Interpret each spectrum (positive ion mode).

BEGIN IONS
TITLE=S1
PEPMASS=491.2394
81.0707 415 C6H9+
95.0863 532 C7H11+
115.0758 692 C6H11O2+
135.0808 999 C9H11O+
143.0706 926
185.1326 452 C14H17+
219.2116 476 C16H27+
265.1225 650 C18H17O2+
317.2083 423 C15H29N2O5+
357.2785 638
END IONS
Ion C25H35N2O8+, likely [M+NH4]+ of C25H31NO8; structure open. This scan alone may not settle the call. Estimated probability 0.86. RT 11.4 min.
Possible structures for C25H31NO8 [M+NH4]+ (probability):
- 10% CC=C(C=C(C)C=C(C)C=CC=C(C)C(=O)C12OC1C(O)(CCOC(C)=O)NC2=O)C(=O)OC (in silico)
- 90% not listed

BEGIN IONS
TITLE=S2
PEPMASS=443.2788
105.0705 90 C8H9+
107.0862 103 C8H11+
145.1014 90 C11H13+
199.1485 94 C15H19+
213.1640 135 C16H21+
227.1433 89 C16H19O+
245.1536 136 C16H21O2+
247.1694 145 C16H23O2+
355.2633 999 C24H35O2+ (loss of C3H4O3)
356.2666 311
END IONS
Tentative composition C27H39O5+. Estimated probability 0.54. RT 11.5 min.
Possible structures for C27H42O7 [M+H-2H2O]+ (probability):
- 23% CC(=O)C(=O)OC1CCC2(C)C(C1)CC(O)C1C2CC(O)C2(C)C(C(C)CCC(=O)O)CCC12
- 4% COC(=O)CCC(C)C1CCC2C3C(OC=O)CC4CC(O)CCC4(C)C3CC(OC=O)C12C
- 73% not listed

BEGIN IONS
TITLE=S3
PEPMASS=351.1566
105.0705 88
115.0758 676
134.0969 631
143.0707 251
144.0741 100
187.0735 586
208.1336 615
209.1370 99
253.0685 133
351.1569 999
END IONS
Tentative composition C20H24NaO4+. RT 11.4 min.

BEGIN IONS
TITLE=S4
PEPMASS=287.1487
67.0552 63 C5H7+
71.0865 244 C5H11+
83.0500 155 C5H7O+
87.0449 55 C4H7O2+
101.0604 74 C5H9O2+
111.0445 619 C6H7O2+
129.0551 999 C6H9O3+
130.0584 75
171.0654 126 C8H11O4+
260.1281 162
END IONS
Ion C14H23O6+, likely [M+H]+ of C14H22O6; structure open. Estimated probability 0.85. RT 11.4 min.

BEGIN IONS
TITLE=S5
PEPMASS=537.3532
76.0403 177 C2H6NO2+
158.0813 132 C7H12NO3+
201.1642 126 C15H21+
321.2576 156
337.2524 154
339.2685 308 C24H35O+
355.2632 999 C24H35O2+
356.2663 224
414.3001 821 C26H40NO3+
415.3039 263
END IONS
Tentatively CC(CCC(=O)NCC(=O)O)C1CCC2C3C(O)CC4CC(NC(CO)C(=O)O)CCC4(C)C3CCC12C or a related isomer (C29H48N2O7, [M+H]+). Likely class: Steroids and steroid derivatives. Estimated probability 0.68. RT 11.4 min.

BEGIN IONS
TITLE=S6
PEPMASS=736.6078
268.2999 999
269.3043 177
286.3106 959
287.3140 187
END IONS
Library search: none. Tentative formulas, best first: C44H82NO7+, score 0.77. Top candidate: [M+H]+ of C44H81NO7. If C44H82NO7+: fragment formulas: 286.3106 C18H40NO+, 268.2999 C18H38N+. RT 11.5 min.

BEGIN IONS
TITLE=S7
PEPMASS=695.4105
135.0809 211 C9H11O+
143.0706 377
209.1319 203
218.1027 222 C9H16NO5+
319.2422 388 C24H31+
337.2527 999 C24H33O+
338.2560 260
355.2629 233 C24H35O2+
412.2848 970 C26H38NO3+
413.2878 290
END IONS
Ion C36H59N2O11+, likely [M+NH4]+ of C36H55NO11; structure open. Likely class: Steroids and steroid derivatives. Estimated probability 0.88. RT 11.4 min.

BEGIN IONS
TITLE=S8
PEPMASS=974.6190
337.2525 65 C24H33O+
355.2632 999 C24H35O2+
356.2666 241
373.2741 91 C24H37O3+
443.2794 164 C27H39O5+
444.2827 56
496.1942 264 C34H26NO3+
497.1979 79
END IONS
Tentative composition C54H88NO14+. Another ion of the same compound would help confirm this. Estimated probability 0.62. RT 11.4 min.

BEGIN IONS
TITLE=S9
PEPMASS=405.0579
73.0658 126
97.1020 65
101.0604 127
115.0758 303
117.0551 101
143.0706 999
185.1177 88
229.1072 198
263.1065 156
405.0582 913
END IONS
Tentative composition C20H14NaO8+. Another ion of the same compound would help confirm this. RT 11.4 min.

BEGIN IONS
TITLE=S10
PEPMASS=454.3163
88.0401 163
185.1329 252 C14H17+
237.1277 239 C17H17O+
239.1065 151 C16H15O2+
263.1066 439
265.1225 544
318.1488 242
336.1595 159
355.2631 999 C24H35O2+ (loss of CH9NO4)
356.2664 294
END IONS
Ion C25H44NO6+, likely [M+NH4]+ of C25H40O6; structure open. Estimated probability 0.73. RT 11.4 min.

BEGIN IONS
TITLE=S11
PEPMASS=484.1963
185.1329 687 C14H17+
213.1276 465 C15H17O+
237.1279 397 C17H17O+
239.1068 722 C16H15O2+
253.1224 400 C17H17O2+
263.1066 880 C18H15O2+
265.1225 754 C18H17O2+
318.1491 473 C21H20NO2+
355.2632 999
389.1623 399 C21H25O7+ (loss of C5H5NO)
END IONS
Ion C26H30NO8+, likely [M+H]+ of C26H29NO8; structure open. Estimated probability 0.91. RT 11.5 min.

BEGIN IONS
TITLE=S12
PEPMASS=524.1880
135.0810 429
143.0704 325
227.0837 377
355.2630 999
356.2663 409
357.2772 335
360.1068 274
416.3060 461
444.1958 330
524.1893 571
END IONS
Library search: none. No formula scored well. Low-mass fragments fit 135.0810 C9H11O+. RT 11.5 min.

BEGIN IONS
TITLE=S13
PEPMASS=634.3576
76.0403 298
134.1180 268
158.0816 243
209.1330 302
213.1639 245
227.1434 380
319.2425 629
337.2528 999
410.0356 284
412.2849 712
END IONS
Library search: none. No formula scored well. Low-mass fragments fit 158.0816 C7H12NO3+, 134.1180 C6H16NO2+. RT 11.5 min.

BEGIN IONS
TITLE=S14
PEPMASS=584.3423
135.0809 46 C9H11O+
227.0836 81
245.1538 57 C16H21O2+
319.2424 52 C24H31+
337.2527 88
355.2633 999 C24H35O2+
356.2667 258
443.2788 69 C27H39O5+
495.2352 184
496.2392 73
END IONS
Tentative composition C30H50NO10+. Estimated probability 0.50. RT 11.4 min.

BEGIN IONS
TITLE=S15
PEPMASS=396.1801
105.0705 333 C8H9+
143.0707 549
185.1329 998 C14H17+
211.1122 524 C15H15O+
213.1275 388 C15H17O+
239.1068 481 C16H15O2+
263.1069 466 C18H15O2+
336.1598 434 C21H22NO3+ (loss of C2H4O2)
377.2628 999
378.2665 355
END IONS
Ion C23H26NO5+, likely [M+H]+ of C23H25NO5; structure open. Estimated probability 0.79. RT 11.3 min.

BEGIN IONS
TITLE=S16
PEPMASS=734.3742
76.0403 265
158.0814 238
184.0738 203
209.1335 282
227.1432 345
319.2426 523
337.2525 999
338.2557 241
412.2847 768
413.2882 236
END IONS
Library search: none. Tentative formulas, best first: C33H61NNaO13S+, score 0.19. RT 11.3 min.

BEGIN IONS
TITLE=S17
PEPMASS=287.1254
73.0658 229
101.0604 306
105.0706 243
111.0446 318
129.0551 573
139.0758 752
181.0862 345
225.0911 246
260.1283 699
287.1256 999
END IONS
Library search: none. No formula scored well. Low-mass fragments fit 129.0551 C6H9O3+, 111.0446 C6H7O2+, 105.0706 C8H9+, 101.0604 C5H9O2+. RT 11.3 min.

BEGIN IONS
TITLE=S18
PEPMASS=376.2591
73.0658 53 C4H9O+
101.0604 83 C5H9O2+
115.0758 179 C6H11O2+
134.0970 141 C9H12N+
143.0706 197
201.1125 48
208.1331 53 C12H18NO2+
289.1774 165
356.2663 107
376.2596 999 C21H34N3O3+ precursor
END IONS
Ion C21H34N3O3+, likely [M+H]+ of C21H33N3O3; structure open. Estimated probability 0.70. RT 11.4 min.
Possible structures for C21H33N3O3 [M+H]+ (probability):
- 36% CC(C)(C)C(=O)Nc1cc(NC(=O)C(C)(C)C)cc(NC(=O)C(C)(C)C)c1
- 64% not listed

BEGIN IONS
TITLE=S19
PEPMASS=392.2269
71.0866 80 C5H11+
73.0658 93 C4H9O+
101.0605 246 C5H9O2+
115.0758 688 C6H11O2+
143.0707 535
149.0236 509 C8H5O3+
150.0269 51
215.1281 104 C11H19O4+
376.2595 999
377.2628 135
END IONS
Ion C18H34NO8+, likely [M+NH4]+ of C18H30O8; structure open. Estimated probability 0.95. RT 11.5 min.

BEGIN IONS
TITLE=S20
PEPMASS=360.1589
70.0662 999 C4H8N+
81.0344 303 C5H5O+
97.1020 358 C7H13+
112.0762 395 C6H10NO+
115.0758 377 C6H11O2+
131.0496 309 C9H7O+
143.0707 887
273.1267 257
301.1218 444
358.2819 264
END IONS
Tentative composition C23H22NO3+. This scan alone may not settle the call. Estimated probability 0.75. RT 11.4 min.

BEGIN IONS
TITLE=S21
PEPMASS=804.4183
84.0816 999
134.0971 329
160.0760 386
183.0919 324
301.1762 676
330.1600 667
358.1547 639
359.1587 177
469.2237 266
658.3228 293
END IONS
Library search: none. No formula scored well. Low-mass fragments fit 134.0971 C9H12N+, 84.0816 C5H10N+. RT 11.4 min.

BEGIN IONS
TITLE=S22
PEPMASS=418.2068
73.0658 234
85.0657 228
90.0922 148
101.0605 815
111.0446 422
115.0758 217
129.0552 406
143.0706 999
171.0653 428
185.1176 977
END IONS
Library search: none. Tentative formulas, best first: C19H32NO9+, score 0.79. If C19H32NO9+: peaks explained: 185.1176 C10H17O3+, 171.0653 C8H11O4+, 129.0552 C6H9O3+, 115.0758 C6H11O2+, 111.0446 C6H7O2+, 101.0605 C5H9O2+, 85.0657 C5H9O+, 73.0658 C4H9O+. RT 11.4 min.

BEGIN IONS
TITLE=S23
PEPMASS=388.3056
95.0863 386 C7H11+
109.1017 462 C8H13+
115.0758 198 C6H11O2+
121.1016 162 C9H13+
123.1174 182 C9H15+
135.1174 161 C10H15+
143.0706 376
149.1327 345 C11H17+
205.1955 999 C15H25+
206.1987 168
END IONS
Ion C21H42NO5+, likely [M+NH4]+ of C21H38O5; structure open. Estimated probability 0.84. RT 11.3 min.

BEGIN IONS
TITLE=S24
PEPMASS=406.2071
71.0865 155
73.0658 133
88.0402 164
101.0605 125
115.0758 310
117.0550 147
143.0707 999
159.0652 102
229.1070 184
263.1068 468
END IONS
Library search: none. Tentative formulas, best first: C18H32NO9+, score 0.45. Low-mass fragments fit 117.0550 C5H9O3+, 115.0758 C6H11O2+, 101.0605 C5H9O2+, 88.0402 C3H6NO2+. RT 11.3 min.

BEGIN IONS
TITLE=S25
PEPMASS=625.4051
135.0809 105 C9H11O+
143.0708 83
227.0835 189
319.2426 168 C24H31+
337.2527 469 C24H33O+
338.2562 128
355.2626 119
412.2846 999 C23H40O6+•
413.2879 297
430.2951 156 C26H40NO4+
END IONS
Ion C33H57N2O9+, likely [M+NH4]+ of C33H53NO9; structure open. Estimated probability 0.83. RT 11.4 min.
Possible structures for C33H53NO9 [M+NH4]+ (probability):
- 21% CC(CCC(=O)NCC(=O)O)C1CCC2C3C(O)CC4CC(OC(=O)CCCCCC(=O)O)CCC4(C)C3CC(O)C12C (in silico)
- 79% not listed

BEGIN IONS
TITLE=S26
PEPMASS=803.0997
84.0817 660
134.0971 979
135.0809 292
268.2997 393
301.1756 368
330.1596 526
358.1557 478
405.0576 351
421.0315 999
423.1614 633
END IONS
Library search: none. No formula scored well. Low-mass fragments fit 135.0809 C9H11O+, 134.0971 C9H12N+, 84.0817 C5H10N+. RT 11.5 min.

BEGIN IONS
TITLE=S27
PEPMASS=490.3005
81.0709 428 C6H9+
95.0864 477 C7H11+
109.1018 415 C8H13+
123.1174 469 C9H15+
135.1173 340 C10H15+
143.0706 433
219.2111 999 C16H27+
237.2213 599 C16H29O+
243.2104 399
279.2325 376 C18H31O2+
END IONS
Tentative composition C24H44NO9+. Estimated probability 0.65. RT 11.5 min.

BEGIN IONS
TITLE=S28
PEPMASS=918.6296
337.2522 47
355.2633 999 C24H35O2+
356.2665 257
373.2738 142 C24H37O3+
415.2841 73 C26H39O4+
468.3318 46 C26H46NO6+
END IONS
Tentative composition C52H88NO12+. Another ion of the same compound would help confirm this. Estimated probability 0.87. RT 11.5 min.

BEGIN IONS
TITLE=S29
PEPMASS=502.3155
76.0403 588 C2H6NO2+
158.0815 259 C7H12NO3+
185.1331 226 C14H17+
201.1642 244 C15H21+
213.1281 224 C15H17O+
215.1798 313 C16H23+
321.2585 399 C24H33+
339.2682 604 C24H35O+
413.2661 999
414.2989 443
END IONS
Tentative composition C29H44NO6+. Another ion of the same compound would help confirm this. Estimated probability 0.77. RT 11.4 min.

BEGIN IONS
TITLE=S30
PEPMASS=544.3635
69.0710 999 C5H9+
83.0864 276 C6H11+
86.0608 230 C4H8NO+
88.0402 416 C3H6NO2+
116.0347 276 C4H6NO3+
134.0452 742 C4H8NO4+
175.1117 240 C12H15O+
213.1276 290 C15H17O+
454.2932 671
455.2958 672 C32H39O2+ (loss of H11NO4)
END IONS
Tentative composition C32H50NO6+. Estimated probability 0.60. RT 11.4 min.

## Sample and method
Organism or sample type: Fusarium fujikuroi
Instrument: Q Exactive
Medium: high-nitrogen ICI medium (60 mM NH4NO3)
Material: culture extract
Treatment: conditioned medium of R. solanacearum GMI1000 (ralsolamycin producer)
Project: Fusarium
Tags: Co-Culture 10% ICI 100% ICI
